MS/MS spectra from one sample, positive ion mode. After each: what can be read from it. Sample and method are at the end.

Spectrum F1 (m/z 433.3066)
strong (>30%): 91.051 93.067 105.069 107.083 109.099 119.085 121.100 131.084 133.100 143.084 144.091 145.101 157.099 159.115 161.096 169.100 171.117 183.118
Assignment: Ion formula probably C30H41O2+. (p = 0.54). Elutes at 7.0 min.
Structure candidates for C30H40O2 [M+H]+, most likely first: beta-Citraurin, CC(C=O)=CC=CC(C)=CC=CC=C(C)C=CC=C(C)C=CC1=C(C)CC(O)CC1(C)C: 40%; something else: 60%
Peaks: 105.069 = C8H9+; 107.083 = C8H11+; 109.099 = C8H13+; 119.085 = C9H11+; 121.100 = C9H13+; 131.084 = C10H11+; 133.100 = C10H13+; 143.084 = C11H11+; 145.101 = C11H13+; 157.099 = C12H13+; 159.115 = C12H15+; 161.096 = C11H13O+; 169.100 = C13H13+; 171.117 = C13H15+; 183.118 = C14H15+

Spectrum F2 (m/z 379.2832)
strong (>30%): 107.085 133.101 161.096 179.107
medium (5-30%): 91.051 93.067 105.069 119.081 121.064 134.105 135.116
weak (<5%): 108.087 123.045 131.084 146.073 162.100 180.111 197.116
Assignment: Ion C23H39O4+, likely [M+H]+ of C23H38O4; structure open. (p = 0.81). Elutes at 7.3 min.
Structure candidates for C23H38O4 [M+H]+, most likely first: CCCCCCCCCCCC(=O)OC1CC(C)(C)C2=CC(=O)OC2(C)C1 (in silico): 19%; something else: 81%
Peaks: 105.069 = C8H9+; 107.085 = C8H11+; 121.064 = C8H9O+; 133.101 = C10H13+; 135.116 = C10H15+; 161.096 = C11H13O+; 179.107 = C11H15O2+

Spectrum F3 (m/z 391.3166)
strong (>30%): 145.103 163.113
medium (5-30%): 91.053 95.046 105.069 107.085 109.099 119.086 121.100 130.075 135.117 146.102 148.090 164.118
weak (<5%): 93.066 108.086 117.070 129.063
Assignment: Ion formula probably C25H43O3+. Elutes at 7.7 min.

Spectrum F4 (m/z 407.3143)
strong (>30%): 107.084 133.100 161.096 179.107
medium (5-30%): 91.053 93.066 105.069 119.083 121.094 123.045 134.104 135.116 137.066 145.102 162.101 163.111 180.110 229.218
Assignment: Ion C25H43O4+, likely [M+H]+ of C25H42O4; structure open. (p = 0.87). Elutes at 7.8 min.
Structure candidates for C25H42O4 [M+H]+, most likely first: CCCCCCCCCCCCCC(=O)OC1CC(C)(C)C2=CC(=O)OC2(C)C1 (in silico): 21%; something else: 79%
Peaks: 91.053 = C7H7+; 105.069 = C8H9+; 107.084 = C8H11+; 123.045 = C7H7O2+; 133.100 = C10H13+; 135.116 = C10H15+; 145.102 = C11H13+; 161.096 = C11H13O+; 163.111 = C11H15O+; 179.107 = C11H15O2+; 229.218 = C14H29O2+

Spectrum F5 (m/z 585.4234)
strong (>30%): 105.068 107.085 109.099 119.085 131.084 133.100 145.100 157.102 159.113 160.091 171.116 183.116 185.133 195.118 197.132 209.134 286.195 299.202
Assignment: [M+H]+ of C40H56O3; a weak lead is Antheraxanthin, CC(C=CC=C(C)C=CC1=C(C)CC(O)CC1(C)C)=CC=CC=C(C)C=CC=C(C)C=CC12OC1(C)CC(O)CC2(C)C or something close to it. A better scan would help confirm this. (p = 0.67). Elutes at 7.8 min.
Structure candidates for C40H56O3 [M+H]+, most likely first: Antheraxanthin, CC(C=CC=C(C)C=CC1=C(C)CC(O)CC1(C)C)=CC=CC=C(C)C=CC=C(C)C=CC12OC1(C)CC(O)CC2(C)C: 42%; Flavoxanthin, CC(C=CC=C(C)C=CC1C(C)=CC(O)CC1(C)C)=CC=CC=C(C)C=CC=C(C)C1C=C2C(C)(C)CC(O)CC2(C)O1: 11%; CC(C=CC=C(C)C=CC1C(C)=CC(O)CC1(C)C)=CC=CC=C(C)C=CC=C(C)C=CC1(O)C(C)=CC(O)CC1(C)C: 6%; something else: 41%
Peaks: 105.068 = C8H9+; 107.085 = C8H11+; 109.099 = C8H13+; 119.085 = C9H11+; 131.084 = C10H11+; 133.100 = C10H13+; 145.100 = C11H13+; 157.102 = C12H13+; 171.116 = C13H15+; 183.116 = C14H15+; 185.133 = C14H17+; 195.118 = C15H15+; 197.132 = C15H17+; 209.134 = C16H17+; 299.202 = C20H27O2+

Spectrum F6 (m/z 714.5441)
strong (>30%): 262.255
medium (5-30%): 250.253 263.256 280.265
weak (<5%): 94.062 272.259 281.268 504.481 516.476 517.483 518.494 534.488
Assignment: A weak lead: HexCer 34:2;O3, C40H75NO9, [M+H]+. (p = 0.53). Elutes at 8.2 min.
Peaks: 250.253 = C17H32N+; 262.255 = C18H32N+; 272.259 = C16H34NO2+; 280.265 = C18H34NO+; 516.476 = C34H62NO2+; 518.494 = C34H64NO2+

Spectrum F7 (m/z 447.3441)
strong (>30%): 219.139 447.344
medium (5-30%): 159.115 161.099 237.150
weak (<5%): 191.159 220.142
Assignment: Ion formula probably C28H47O4+. (p = 0.81). Elutes at 8.2 min.
Peaks: 159.115 = C12H15+; 219.139 = C14H19O2+; 237.150 = C14H21O3+; 447.344 = C28H47O4+ precursor

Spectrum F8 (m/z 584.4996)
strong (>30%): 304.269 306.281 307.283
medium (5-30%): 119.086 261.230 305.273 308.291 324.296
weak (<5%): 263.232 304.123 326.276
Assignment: Ion C38H66NO3+, likely [M+H]+ of C38H65NO3; structure open. Likely class: Fatty Acyls. (p = 0.82). Elutes at 8.9 min.
Structure candidates for C38H65NO3 [M+H]+, most likely first: CCC=CCC=CCC=CCCCCCCCC(=O)NCCOC(=O)CCCCCCCC=CCC=CCCCCC (in silico): 11%; something else: 89%
Peaks: 119.086 = C9H11+; 306.281 = C20H36NO+; 308.291 = C20H38NO+

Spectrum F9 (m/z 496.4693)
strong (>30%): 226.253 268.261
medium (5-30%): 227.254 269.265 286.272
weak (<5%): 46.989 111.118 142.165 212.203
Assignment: Ion C31H62NO3+, likely [M+H]+ of C31H61NO3; structure open. (p = 0.75). Elutes at 9.5 min.
Peaks: 111.118 = C8H15+; 226.253 = C15H32N+; 268.261 = C17H34NO+; 286.272 = C17H36NO2+

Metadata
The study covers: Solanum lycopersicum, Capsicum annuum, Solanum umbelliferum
MS platform: micrOTOF-Q II
Study design: Untargeted LC-MS/MS metabolomics of dissected aerial tissues of nightshade plants (tomato, pepper, bluewitch nightshade) to map metabolite distribution across plant parts for 3D ion maps. Tissue types such as leaf, stem, flower and fruit are compared.
Sample metadata: material: fruit; fruit state: dry; extract: ethyl acetate:methanol:water 2:2:1
Dataset: 3D Nightshades MTQ
Accession: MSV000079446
